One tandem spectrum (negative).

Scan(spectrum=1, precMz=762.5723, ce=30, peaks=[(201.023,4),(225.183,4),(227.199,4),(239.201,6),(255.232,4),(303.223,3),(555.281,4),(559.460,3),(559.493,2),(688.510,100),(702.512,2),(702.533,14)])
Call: Fragments: 255.232 C16H31O2-, 239.201 C15H27O2-. Best ion formula, uncertain: C41H80NO11-. Retention time: 2.4 min.

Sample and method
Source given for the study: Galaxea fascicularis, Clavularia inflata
Mass spectrometer: ABI Sciex 6600 TripleTOF
Treatment: heat stress (33 °C)
Method: HILIC, negative mode
Material: whole coral holobiont
Time: 72 h
Sample: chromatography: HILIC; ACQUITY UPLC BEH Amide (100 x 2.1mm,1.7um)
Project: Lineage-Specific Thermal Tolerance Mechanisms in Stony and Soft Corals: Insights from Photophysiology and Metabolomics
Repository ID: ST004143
